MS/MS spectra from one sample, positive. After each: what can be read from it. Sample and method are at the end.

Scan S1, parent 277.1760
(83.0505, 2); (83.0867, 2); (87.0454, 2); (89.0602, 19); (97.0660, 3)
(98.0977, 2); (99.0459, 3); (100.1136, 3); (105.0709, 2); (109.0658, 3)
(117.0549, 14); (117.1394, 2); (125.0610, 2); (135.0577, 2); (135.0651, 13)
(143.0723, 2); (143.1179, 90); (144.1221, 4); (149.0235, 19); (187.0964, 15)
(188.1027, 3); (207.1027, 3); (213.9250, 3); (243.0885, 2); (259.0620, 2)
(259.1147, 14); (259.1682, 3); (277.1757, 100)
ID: Ranked ion formulas (unconfirmed): C12H25N2O5+, score 0.92. If right, neutral C12H24N2O5, [M+H]+. Under C12H25N2O5+: fragment formulas: 187.0964 C9H15O4+, 149.0235 C8H5O3+, 143.1179 C7H15N2O+, 135.0651 C5H11O4+, 117.0549 C5H9O3+, 89.0602 C4H9O2+. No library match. RT = 0.9 min

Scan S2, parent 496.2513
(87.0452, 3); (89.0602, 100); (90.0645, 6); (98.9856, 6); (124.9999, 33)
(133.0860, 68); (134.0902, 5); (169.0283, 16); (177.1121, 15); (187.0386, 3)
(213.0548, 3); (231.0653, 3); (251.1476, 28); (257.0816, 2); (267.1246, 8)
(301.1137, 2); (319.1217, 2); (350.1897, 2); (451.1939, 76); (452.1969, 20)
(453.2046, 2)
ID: Precursor loses C2H7N to 451.1939. Fragments with one fitting formula: 89.0602 C4H9O2+. Often a marker: 89.0602 (polyethylene glycol unit); isomers are possible. Formula: undetermined. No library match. RT = 1.5 min

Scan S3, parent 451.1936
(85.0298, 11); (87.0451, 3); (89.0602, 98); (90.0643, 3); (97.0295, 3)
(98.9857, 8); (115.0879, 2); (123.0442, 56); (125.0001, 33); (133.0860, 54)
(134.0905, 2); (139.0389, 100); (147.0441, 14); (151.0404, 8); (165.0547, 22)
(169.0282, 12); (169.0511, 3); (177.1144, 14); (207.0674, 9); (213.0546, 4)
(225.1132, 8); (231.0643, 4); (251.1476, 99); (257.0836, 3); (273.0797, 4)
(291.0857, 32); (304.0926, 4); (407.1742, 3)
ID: C16H36O12P+; most likely C16H35O12P as [M+H]+. No structure assigned. RT = 1.5 min.
Annotated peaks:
m/z 291.0857 C8H20O9P+
m/z 225.1132 C12H17O4+
m/z 213.0546 C13H9O3+
m/z 165.0547 C9H9O3+
m/z 147.0441 C9H7O2+
m/z 139.0389 C7H7O3+
m/z 125.0001 C2H6O4P+
m/z 123.0442 C7H7O2+
m/z 89.0602 C4H9O2+
Chance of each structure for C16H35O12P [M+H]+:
17% O=P(O)(O)OCCOCCOCCOCCOCCOCCOCCOCCO (in silico)
83% not listed

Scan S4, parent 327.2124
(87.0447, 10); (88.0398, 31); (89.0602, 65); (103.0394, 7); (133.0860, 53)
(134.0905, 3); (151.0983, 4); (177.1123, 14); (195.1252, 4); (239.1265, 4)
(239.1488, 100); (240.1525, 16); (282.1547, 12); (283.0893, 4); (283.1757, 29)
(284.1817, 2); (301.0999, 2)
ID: C13H31N2O7+; most likely C13H27NO7 as [M+NH4]+. No structure assigned. RT = 1.5 min.
Annotated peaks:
m/z 283.1757 C12H27O7+ (CH4N2 lost)
m/z 282.1547 C11H24NO7+ (C2H7N lost)
m/z 239.1488 C10H23O6+ (C3H8N2O lost)
m/z 177.1123 C8H17O4+
m/z 103.0394 C4H7O3+
m/z 89.0602 C4H9O2+
m/z 88.0398 C3H6NO2+
m/z 87.0447 C4H7O2+

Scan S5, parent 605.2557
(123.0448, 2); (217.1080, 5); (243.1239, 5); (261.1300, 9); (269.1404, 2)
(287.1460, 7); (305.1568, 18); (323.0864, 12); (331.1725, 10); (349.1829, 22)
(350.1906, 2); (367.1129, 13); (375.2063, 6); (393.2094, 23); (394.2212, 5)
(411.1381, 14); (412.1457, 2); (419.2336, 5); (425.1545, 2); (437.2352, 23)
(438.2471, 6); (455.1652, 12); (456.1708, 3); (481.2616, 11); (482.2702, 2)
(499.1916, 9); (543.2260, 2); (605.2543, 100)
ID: Fragments with one fitting formula: 123.0448 C7H7O2+. Formula: undetermined. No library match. RT = 2.0 min

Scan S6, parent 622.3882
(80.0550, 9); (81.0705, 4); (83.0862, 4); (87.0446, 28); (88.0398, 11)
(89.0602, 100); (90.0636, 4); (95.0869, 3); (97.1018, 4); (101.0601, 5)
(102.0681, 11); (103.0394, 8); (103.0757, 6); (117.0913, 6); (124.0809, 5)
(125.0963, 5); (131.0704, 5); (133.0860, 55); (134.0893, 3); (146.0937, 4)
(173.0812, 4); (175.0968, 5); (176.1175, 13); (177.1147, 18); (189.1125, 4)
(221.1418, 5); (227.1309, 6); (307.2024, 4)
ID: Fragments with one fitting formula: 103.0757 C5H11O2+, 103.0394 C4H7O3+, 89.0602 C4H9O2+, 88.0398 C3H6NO2+, 87.0446 C4H7O2+. Often a marker: 89.0602 (polyethylene glycol unit); isomers are possible. Formula: undetermined. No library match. RT = 4.2 min

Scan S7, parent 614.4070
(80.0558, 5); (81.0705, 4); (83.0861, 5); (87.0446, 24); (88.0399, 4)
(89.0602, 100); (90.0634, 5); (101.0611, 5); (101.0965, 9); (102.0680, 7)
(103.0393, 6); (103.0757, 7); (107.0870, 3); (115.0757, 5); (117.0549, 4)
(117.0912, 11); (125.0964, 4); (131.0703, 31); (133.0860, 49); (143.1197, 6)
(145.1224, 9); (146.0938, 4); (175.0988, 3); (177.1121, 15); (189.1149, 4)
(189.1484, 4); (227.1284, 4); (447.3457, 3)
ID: Fragments with one fitting formula: 103.0757 C5H11O2+, 103.0393 C4H7O3+, 101.0965 C6H13O+, 89.0602 C4H9O2+, 87.0446 C4H7O2+. Often a marker: 89.0602 (polyethylene glycol unit); isomers are possible. Formula: undetermined. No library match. RT = 4.3 min

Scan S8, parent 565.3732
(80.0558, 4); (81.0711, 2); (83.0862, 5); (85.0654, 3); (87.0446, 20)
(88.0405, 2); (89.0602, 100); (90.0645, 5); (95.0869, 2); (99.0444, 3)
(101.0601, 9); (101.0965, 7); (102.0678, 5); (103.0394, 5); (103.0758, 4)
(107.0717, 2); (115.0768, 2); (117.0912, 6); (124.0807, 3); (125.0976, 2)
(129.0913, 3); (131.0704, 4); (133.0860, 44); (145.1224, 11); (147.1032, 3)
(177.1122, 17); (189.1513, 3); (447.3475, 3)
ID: Ranked ion formulas (unconfirmed): C32H53O8+, score 0.70. Under C32H53O8+: assigned ions: 145.1224 C8H17O2+, 131.0704 C6H11O3+, 117.0912 C6H13O2+, 103.0394 C4H7O3+, 101.0965 C6H13O+, 101.0601 C5H9O2+, 87.0446 C4H7O2+, 83.0862 C6H11+. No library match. RT = 4.6 min

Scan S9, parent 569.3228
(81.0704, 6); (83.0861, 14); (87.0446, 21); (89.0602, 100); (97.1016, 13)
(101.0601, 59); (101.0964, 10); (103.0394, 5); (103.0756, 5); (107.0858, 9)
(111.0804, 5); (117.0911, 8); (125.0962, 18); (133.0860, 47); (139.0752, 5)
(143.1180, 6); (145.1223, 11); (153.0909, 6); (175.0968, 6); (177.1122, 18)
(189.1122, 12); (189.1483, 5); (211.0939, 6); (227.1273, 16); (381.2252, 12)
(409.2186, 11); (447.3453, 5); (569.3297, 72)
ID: Fragments with one fitting formula: 107.0858 C8H11+, 103.0394 C4H7O3+, 101.0964 C6H13O+, 101.0601 C5H9O2+, 97.1016 C7H13+, 89.0602 C4H9O2+, 87.0446 C4H7O2+, 83.0861 C6H11+, 81.0704 C6H9+. Often a marker: 89.0602 (polyethylene glycol unit); isomers are possible. Ranked ion formulas (unconfirmed): C32H45N2O7+, score 0.13. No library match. RT = 4.7 min

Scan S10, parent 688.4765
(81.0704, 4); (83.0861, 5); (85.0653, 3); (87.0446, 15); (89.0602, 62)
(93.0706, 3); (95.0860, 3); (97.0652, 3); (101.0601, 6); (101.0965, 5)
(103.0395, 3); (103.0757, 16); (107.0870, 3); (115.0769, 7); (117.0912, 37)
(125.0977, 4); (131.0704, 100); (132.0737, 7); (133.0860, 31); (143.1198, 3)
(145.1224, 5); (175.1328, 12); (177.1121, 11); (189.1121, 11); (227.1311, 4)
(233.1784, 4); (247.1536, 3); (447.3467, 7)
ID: Fragments with one fitting formula: 103.0757 C5H11O2+, 101.0965 C6H13O+, 101.0601 C5H9O2+, 89.0602 C4H9O2+, 87.0446 C4H7O2+. Often a marker: 89.0602 (polyethylene glycol unit); isomers are possible. Ranked ion formulas (unconfirmed): C40H66NO8+, score 0.34; C33H71NO11P+, score 0.12. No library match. RT = 4.8 min

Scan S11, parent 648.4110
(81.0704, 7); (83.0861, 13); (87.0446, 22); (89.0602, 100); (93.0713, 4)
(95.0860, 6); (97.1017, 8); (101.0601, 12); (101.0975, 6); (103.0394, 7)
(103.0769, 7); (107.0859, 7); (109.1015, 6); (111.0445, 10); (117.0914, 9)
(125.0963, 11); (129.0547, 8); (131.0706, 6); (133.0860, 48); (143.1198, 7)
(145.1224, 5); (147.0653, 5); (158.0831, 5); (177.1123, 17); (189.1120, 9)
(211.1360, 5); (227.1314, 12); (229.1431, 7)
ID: Fragments with one fitting formula: 117.0914 C6H13O2+, 111.0445 C6H7O2+, 109.1015 C8H13+, 107.0859 C8H11+, 103.0394 C4H7O3+, 101.0601 C5H9O2+, 97.1017 C7H13+, 95.0860 C7H11+, 89.0602 C4H9O2+, 87.0446 C4H7O2+, 83.0861 C6H11+, 81.0704 C6H9+. Often a marker: 89.0602 (polyethylene glycol unit); isomers are possible. Ranked ion formulas (unconfirmed): C36H58NO9+, score 0.41. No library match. RT = 4.9 min

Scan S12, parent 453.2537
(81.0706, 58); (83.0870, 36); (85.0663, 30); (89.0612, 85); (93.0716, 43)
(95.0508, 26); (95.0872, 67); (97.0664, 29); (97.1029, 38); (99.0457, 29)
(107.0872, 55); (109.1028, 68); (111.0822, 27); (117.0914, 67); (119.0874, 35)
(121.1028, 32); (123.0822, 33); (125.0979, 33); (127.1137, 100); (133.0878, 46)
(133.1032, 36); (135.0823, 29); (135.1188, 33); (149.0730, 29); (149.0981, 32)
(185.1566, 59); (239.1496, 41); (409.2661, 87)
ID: Precursor loses CO2 to 409.2661. Fragments with one fitting formula: 117.0914 C6H13O2+, 81.0706 C6H9+. Formula: undetermined. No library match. RT = 4.9 min

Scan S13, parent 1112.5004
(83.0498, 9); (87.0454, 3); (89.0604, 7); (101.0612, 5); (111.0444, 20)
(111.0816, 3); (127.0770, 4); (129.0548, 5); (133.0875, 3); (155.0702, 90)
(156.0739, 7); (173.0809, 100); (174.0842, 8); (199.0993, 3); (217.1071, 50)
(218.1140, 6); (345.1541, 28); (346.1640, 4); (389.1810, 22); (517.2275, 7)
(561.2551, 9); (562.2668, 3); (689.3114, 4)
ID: Fragments with one fitting formula: 89.0604 C4H9O2+, 83.0498 C5H7O+. Formula: undetermined. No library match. RT = 4.9 min

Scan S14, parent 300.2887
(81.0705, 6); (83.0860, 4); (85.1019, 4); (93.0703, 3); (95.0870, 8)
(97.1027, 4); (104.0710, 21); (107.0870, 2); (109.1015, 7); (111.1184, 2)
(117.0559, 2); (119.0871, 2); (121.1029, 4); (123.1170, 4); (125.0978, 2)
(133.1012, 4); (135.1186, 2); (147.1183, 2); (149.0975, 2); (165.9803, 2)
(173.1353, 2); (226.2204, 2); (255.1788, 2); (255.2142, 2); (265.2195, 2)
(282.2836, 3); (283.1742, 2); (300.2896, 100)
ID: Ion formula C18H38NO2+; adduct and structure open. This scan alone may not settle the call. RT = 5.1 min.
Annotated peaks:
m/z 300.2896 precursor
m/z 123.1170 C9H15+
m/z 109.1015 C8H13+
m/z 104.0710 C4H10NO2+
m/z 93.0703 C7H9+
m/z 85.1019 C6H13+
m/z 83.0860 C6H11+
m/z 81.0705 C6H9+

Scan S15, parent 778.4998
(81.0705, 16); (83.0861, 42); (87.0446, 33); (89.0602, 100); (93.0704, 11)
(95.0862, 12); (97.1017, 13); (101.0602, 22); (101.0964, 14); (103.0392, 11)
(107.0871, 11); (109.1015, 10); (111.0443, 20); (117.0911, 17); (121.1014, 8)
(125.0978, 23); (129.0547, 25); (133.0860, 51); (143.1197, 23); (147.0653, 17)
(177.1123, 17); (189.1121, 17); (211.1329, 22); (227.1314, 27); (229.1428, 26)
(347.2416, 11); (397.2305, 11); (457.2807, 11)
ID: Fragments with one fitting formula: 121.1014 C9H13+, 109.1015 C8H13+, 103.0392 C4H7O3+, 101.0964 C6H13O+, 101.0602 C5H9O2+, 97.1017 C7H13+, 95.0862 C7H11+, 93.0704 C7H9+, 89.0602 C4H9O2+, 87.0446 C4H7O2+, 83.0861 C6H11+, 81.0705 C6H9+. Often a marker: 89.0602 (polyethylene glycol unit); isomers are possible. Formula: undetermined. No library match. RT = 5.1 min

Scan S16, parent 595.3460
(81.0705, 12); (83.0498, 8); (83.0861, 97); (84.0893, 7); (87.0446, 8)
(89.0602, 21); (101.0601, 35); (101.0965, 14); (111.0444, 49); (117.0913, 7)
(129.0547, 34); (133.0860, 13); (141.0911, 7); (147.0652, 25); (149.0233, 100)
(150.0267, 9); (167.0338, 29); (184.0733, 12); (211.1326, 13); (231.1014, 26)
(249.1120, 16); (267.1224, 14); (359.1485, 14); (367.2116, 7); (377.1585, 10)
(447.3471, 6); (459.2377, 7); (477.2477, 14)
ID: Fragments with one fitting formula: 101.0965 C6H13O+, 101.0601 C5H9O2+, 89.0602 C4H9O2+, 87.0446 C4H7O2+, 83.0861 C6H11+, 83.0498 C5H7O+, 81.0705 C6H9+. Often a marker: 89.0602 (polyethylene glycol unit); isomers are possible. Ranked ion formulas (unconfirmed): C32H51O10+, score 0.48. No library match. RT = 5.2 min

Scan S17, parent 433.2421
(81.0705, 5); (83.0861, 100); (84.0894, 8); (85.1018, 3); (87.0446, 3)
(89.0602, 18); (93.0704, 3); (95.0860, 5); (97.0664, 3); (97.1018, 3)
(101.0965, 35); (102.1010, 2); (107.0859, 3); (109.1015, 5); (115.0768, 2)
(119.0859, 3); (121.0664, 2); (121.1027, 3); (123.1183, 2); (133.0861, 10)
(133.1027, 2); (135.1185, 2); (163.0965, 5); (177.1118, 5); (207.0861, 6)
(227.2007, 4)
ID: Ranked ion formulas (unconfirmed): C21H37O9+, score 0.60. If right, neutral C21H36O9, [M+H]+. Under C21H37O9+: main product ions: 227.2007 C14H27O2+, 207.0861 C8H15O6+, 177.1118 C8H17O4+, 163.0965 C7H15O4+, 109.1015 C8H13+, 101.0965 C6H13O+, 95.0860 C7H11+, 89.0602 C4H9O2+, 83.0861 C6H11+, 81.0705 C6H9+. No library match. RT = 5.4 min

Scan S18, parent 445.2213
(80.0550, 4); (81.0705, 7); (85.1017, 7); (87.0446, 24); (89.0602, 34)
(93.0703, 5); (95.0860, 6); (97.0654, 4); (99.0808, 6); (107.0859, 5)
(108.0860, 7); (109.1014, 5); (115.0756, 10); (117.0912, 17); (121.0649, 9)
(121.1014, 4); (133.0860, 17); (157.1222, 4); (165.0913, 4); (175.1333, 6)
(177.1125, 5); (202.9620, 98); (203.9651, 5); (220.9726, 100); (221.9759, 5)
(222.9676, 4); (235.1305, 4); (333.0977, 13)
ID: [M+Na]+ of C20H38O7S; best candidate, uncertain: Docusate, CCCCC(CC)COC(=O)CC(C(=O)OCC(CC)CCCC)S(=O)(=O)O. RT = 5.4 min.
Annotated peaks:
m/z 333.0977 C12H22NaO7S+
m/z 235.1305 C12H20NaO3+
m/z 220.9726 C4H6NaO7S+
m/z 202.9620 C4H4NaO6S+
m/z 177.1125 C8H17O4+
m/z 175.1333 C9H19O3+
m/z 165.0913 C10H13O2+
m/z 121.0649 C8H9O+
m/z 117.0912 C6H13O2+
m/z 115.0756 C6H11O2+
m/z 109.1014 C8H13+
m/z 107.0859 C8H11+
m/z 99.0808 C6H11O+
m/z 97.0654 C6H9O+
m/z 95.0860 C7H11+
m/z 93.0703 C7H9+
m/z 89.0602 C4H9O2+
m/z 87.0446 C4H7O2+
m/z 85.1017 C6H13+
m/z 81.0705 C6H9+
Chance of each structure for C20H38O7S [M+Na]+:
70% Docusate, CCCCC(CC)COC(=O)CC(C(=O)OCC(CC)CCCC)S(=O)(=O)O
6% 1,4-dioctoxy-1,4-dioxobutane-2-sulfonic acid, CCCCCCCCOC(=O)CC(C(=O)OCCCCCCCC)S(=O)(=O)O
24% not listed

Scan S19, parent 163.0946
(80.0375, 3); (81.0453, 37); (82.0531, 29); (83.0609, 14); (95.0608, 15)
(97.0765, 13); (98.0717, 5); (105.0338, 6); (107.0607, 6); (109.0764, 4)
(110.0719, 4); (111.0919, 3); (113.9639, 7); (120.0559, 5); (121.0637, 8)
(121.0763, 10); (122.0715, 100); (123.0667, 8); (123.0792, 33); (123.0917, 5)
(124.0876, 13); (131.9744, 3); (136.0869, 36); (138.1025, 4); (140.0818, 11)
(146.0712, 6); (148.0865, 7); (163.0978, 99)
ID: Fragments with one fitting formula: 97.0765 C5H9N2+, 95.0608 C5H7N2+, 83.0609 C4H7N2+, 81.0453 C4H5N2+. Formula: undetermined. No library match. RT = 6.2 min

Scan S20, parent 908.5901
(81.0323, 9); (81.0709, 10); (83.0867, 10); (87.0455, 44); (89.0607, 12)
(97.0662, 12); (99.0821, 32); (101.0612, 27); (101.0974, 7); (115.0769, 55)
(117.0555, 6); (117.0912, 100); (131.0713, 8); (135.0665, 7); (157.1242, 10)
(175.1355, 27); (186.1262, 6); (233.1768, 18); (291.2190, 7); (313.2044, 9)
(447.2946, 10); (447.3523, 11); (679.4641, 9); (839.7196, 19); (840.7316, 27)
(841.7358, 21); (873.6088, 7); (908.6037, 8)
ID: Fragments with one fitting formula: 131.0713 C6H11O3+, 117.0555 C5H9O3+, 89.0607 C4H9O2+, 81.0709 C6H9+. Formula: undetermined. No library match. RT = 7.4 min

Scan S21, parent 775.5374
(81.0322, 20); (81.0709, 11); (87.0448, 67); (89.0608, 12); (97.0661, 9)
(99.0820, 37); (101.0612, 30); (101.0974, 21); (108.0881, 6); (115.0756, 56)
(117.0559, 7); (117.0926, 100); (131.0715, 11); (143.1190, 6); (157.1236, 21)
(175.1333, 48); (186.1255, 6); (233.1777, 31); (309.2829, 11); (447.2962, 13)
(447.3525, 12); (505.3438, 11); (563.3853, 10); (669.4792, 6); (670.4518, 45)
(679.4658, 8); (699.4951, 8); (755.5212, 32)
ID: Fragments with one fitting formula: 143.1190 C7H15N2O+, 89.0608 C4H9O2+, 87.0448 C4H7O2+, 81.0709 C6H9+. Formula: undetermined. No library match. RT = 7.6 min

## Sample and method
Organism or sample type: Homo sapiens
Acquired on: Q Exactive
Preparation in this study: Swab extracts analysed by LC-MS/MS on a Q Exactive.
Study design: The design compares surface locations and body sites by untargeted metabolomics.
Material: skin swab
Area: right
Data set: MS Human habitat Group 3
